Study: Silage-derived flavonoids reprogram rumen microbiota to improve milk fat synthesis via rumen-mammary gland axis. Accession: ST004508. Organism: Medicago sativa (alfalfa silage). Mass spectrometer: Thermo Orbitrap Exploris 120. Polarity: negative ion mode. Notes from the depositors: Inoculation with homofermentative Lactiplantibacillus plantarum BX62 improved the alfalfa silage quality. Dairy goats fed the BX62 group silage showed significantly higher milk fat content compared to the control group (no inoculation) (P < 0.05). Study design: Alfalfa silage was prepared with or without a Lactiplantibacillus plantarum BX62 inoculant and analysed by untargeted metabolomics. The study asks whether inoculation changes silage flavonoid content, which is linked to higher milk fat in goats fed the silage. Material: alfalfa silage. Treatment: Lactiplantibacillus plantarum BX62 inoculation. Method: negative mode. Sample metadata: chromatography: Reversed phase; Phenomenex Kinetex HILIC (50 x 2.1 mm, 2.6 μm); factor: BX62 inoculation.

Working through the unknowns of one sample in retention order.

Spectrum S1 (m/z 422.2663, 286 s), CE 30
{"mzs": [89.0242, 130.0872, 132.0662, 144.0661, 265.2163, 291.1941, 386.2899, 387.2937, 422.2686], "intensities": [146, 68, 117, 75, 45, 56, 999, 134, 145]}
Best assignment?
Losses from the precursor: HCl to 386.2899. Likely formula C21H41NO5 ([M+Cl]-, ion C21H41ClNO5-). This ion alone may not settle the call.

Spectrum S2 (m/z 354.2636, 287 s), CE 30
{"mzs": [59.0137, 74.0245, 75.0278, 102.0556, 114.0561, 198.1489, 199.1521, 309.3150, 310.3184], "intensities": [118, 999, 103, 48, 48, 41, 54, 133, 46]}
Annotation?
Main product ions: 198.1489 C11H20NO2-, 114.0561 C5H8NO2-, 102.0556 C4H8NO2-, 74.0245 C2H4NO2-, 59.0137 C2H3O2-. Tentatively the lipid FA 18:1;O amide of glycine (C20H37NO4, [M-H]-).

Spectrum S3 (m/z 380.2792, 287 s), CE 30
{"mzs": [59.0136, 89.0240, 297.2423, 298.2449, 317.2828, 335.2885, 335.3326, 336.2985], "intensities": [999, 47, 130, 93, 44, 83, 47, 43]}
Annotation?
Main product ions: 297.2423 C18H33O3-, 89.0240 C3H5O3-, 59.0136 C2H3O2-. Best ion formula, uncertain: C22H38NO4-.

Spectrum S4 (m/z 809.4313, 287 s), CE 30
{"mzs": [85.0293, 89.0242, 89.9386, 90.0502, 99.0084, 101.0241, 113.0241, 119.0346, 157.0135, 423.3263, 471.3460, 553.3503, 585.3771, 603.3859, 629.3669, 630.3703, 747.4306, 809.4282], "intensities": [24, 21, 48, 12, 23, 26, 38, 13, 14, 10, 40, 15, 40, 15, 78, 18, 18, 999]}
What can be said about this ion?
Peaks explained: 629.3669 C36H53O9-, 585.3771 C35H53O7-, 471.3460 C30H47O4-, 113.0241 C5H5O3-, 101.0241 C4H5O3-, 85.0293 C4H5O2-. Likely Spinasaponin B, CC1(C)CCC2(C(=O)O)CCC3(C)C(=CCC4C5(C)CCC(OC6OC(C(=O)O)C(O)C(OC7OC(CO)C(O)C(O)C7O)C6O)C(C)(CO)C5CCC43C)C2C1 or a close isomer (C42H66O15, [M-H]-).

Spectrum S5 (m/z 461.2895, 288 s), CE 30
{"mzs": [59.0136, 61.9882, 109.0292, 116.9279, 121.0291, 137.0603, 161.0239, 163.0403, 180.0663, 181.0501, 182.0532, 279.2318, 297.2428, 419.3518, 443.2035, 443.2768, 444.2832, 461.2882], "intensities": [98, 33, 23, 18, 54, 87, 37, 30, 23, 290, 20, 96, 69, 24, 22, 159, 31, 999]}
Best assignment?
Fragment formulas: 279.2318 C18H31O2-, 181.0501 C9H9O4-, 137.0603 C8H9O2-, 59.0136 C2H3O2-. Best ion formula, uncertain: C27H41O6-.

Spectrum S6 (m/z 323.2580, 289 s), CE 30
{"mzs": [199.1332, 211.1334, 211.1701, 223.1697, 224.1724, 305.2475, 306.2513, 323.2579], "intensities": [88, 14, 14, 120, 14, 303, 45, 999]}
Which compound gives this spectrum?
Losses from the precursor: H2O to 305.2475. Fragment formulas: 305.2475 C20H33O2-, 223.1697 C14H23O2-, 211.1701 C13H23O2-, 211.1334 C12H19O3-, 199.1332 C11H19O3-. Tentatively the lipid FA 20:2;O (C20H36O3, [M-H]-).

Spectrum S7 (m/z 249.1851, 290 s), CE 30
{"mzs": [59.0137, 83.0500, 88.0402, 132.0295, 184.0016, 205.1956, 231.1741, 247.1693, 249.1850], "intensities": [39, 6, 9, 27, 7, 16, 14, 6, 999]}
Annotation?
Losses from the precursor: H2O to 231.1741, CO2 to 205.1956. Likely formula C16H26O2 ([M-H]-, ion C16H25O2-). Class: Fatty Acyls.

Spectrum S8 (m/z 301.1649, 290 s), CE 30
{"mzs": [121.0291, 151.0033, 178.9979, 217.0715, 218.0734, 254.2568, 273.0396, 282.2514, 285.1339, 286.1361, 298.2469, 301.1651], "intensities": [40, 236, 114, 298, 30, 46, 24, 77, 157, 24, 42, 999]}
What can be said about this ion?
Candidate ion formulas, none certain: C15H25O6- (score 0.72, explains 52%). The first would be C15H26O6 as [M-H]-. Assuming C15H25O6-: main product ions: 285.1339 C14H21O6-, 217.0715 C9H13O6-. The spectrum may be mixed.

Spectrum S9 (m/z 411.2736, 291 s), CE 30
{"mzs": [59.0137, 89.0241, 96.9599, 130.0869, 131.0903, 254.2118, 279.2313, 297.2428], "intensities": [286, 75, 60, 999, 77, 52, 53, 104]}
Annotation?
Assigned ions: 297.2428 C18H33O3-, 59.0137 C2H3O2-. Best ion formula, uncertain: C23H39O6-.

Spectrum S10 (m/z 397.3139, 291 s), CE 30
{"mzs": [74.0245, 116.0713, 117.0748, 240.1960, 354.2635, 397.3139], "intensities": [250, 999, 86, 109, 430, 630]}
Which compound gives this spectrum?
Likely formula C23H43NO4 ([M-H]-, ion C23H42NO4-). Class: Carboxylic acids and derivatives. The selected precursor is its M+1 isotope peak.

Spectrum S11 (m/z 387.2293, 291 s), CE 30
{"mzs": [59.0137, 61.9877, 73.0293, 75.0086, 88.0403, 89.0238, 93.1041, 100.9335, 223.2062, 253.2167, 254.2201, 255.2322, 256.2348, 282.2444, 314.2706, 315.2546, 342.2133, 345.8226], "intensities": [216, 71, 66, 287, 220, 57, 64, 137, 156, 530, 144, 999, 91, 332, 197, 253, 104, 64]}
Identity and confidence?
Fragments with one fitting formula: 88.0403 C3H6NO2-, 75.0086 C2H3O3-, 59.0137 C2H3O2-.

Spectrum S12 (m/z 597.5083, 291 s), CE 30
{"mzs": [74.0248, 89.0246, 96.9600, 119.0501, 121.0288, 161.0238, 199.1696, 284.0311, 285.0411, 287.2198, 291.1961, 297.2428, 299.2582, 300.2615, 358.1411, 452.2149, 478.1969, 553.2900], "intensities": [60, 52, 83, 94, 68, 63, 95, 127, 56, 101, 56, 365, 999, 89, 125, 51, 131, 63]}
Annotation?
Fragments with one fitting formula: 121.0288 C7H5O2-. Candidate ion formulas, none certain: C36H69O6- (score 0.88, explains 51%).

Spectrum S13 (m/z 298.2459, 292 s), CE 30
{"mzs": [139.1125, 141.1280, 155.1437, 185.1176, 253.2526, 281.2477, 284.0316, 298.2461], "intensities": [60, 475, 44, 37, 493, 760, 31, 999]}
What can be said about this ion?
The ion is C18H33O3-. The selected precursor is its M+1 isotope peak.

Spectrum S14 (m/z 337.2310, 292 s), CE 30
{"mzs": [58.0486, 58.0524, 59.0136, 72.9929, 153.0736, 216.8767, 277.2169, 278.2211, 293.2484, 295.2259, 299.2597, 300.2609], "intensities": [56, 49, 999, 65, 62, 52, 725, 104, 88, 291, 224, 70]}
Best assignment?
Fragments with one fitting formula: 72.9929 C2HO3-, 59.0136 C2H3O2-.

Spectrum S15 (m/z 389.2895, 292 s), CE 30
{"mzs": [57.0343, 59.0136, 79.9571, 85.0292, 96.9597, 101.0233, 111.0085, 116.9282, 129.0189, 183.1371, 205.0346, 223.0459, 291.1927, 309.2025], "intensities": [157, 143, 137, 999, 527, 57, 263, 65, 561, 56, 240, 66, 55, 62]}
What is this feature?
Fragments with one fitting formula: 129.0189 C5H5O4-, 111.0085 C5H3O3-, 85.0292 C4H5O2-.

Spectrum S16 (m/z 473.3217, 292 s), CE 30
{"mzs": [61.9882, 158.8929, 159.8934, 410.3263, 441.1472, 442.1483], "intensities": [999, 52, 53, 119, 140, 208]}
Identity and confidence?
Candidate ion formulas, none certain: C24H45N2O7- (score 0.55, explains 51%).

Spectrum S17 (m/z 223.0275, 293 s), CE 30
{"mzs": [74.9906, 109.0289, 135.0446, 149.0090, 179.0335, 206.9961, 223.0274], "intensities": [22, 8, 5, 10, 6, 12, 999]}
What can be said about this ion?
Candidate ion formulas, none certain: C7H11O6S- (score 0.78, explains 75%). The first would be C7H12O6S as [M-H]-. Assuming C7H11O6S-: fragment formulas: 206.9961 C6H7O6S-, 149.0090 C4H5O6-, 109.0289 C6H5O2-, 74.9906 C2H3OS-.

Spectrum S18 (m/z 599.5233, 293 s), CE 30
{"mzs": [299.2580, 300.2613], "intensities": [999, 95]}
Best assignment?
Best ion formula, uncertain: C36H71O6-.

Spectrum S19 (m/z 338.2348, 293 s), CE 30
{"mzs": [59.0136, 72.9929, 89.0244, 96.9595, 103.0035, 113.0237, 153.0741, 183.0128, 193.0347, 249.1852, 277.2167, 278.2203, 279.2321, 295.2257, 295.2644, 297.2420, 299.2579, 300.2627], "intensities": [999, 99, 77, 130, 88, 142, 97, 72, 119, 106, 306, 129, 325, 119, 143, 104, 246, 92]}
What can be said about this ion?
Fragments with one fitting formula: 113.0237 C5H5O3-, 72.9929 C2HO3-, 59.0136 C2H3O2-.

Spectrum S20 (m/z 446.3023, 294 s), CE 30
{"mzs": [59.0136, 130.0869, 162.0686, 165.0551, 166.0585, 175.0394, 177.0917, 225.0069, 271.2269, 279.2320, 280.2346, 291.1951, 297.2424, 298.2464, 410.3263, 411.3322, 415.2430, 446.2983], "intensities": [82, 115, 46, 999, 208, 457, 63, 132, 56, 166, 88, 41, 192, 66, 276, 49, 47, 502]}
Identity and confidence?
Losses from the precursor: HCl to 410.3263. Fragments with one fitting formula: 130.0869 C6H12NO2-, 59.0136 C2H3O2-. Candidate ion formulas, none certain: C23H45NO5P- (score 0.36, explains 64%); C24H45ClNO4- (score 0.22, explains 68%).

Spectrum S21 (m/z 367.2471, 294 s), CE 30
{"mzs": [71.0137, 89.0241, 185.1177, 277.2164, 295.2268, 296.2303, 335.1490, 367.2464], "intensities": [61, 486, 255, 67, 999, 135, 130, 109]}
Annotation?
Assigned ions: 295.2268 C18H31O3-, 185.1177 C10H17O3-, 89.0241 C3H5O3-. Tentatively the lipid FA 18:2;O ester of lactic acid (C21H36O5, [M-H]-).

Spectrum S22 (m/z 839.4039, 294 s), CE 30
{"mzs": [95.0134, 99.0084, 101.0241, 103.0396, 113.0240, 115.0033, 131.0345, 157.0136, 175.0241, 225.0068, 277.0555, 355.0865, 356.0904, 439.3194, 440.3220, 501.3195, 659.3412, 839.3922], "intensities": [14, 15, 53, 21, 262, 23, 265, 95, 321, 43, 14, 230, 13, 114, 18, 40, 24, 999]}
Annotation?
Fragment formulas: 175.0241 C6H7O6-, 131.0345 C5H7O4-. [M-H]- of C42H64O17; a weak lead is CC1(C)CCC2(C(=O)O)CCC3(C)C(=CCC4C5(C)CC(O)C(OC6OC(CO)C(O)C(OC7OC(C(=O)O)C(O)C(O)C7O)C6O)C(C)(C(=O)O)C5CCC43C)C2C1 or something close to it.

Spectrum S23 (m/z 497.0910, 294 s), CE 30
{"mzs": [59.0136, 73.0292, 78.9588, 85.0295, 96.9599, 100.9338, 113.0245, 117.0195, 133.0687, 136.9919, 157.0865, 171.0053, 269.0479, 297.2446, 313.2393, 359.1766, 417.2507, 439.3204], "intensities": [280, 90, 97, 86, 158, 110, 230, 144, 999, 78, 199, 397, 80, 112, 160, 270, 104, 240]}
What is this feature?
Best ion formula, uncertain: C21H21O14-. Possibly formed in the source. Much of the strong signal is not assigned to this ion.

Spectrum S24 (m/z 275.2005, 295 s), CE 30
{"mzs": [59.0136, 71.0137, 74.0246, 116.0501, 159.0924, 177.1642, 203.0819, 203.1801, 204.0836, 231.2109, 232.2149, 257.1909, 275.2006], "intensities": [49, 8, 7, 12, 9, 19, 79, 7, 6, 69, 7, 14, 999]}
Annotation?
Losses from the precursor: H2O to 257.1909, CO2 to 231.2109. Assigned ions: 257.1909 C18H25O-, 231.2109 C17H27-, 203.1801 C15H23-, 177.1642 C13H21-, 71.0137 C3H3O2-, 59.0136 C2H3O2-. The ion is C18H27O2-.

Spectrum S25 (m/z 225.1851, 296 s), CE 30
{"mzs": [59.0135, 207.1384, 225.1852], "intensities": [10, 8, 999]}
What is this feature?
Best ion formula, uncertain: C14H25O2-. A better scan would help confirm this.
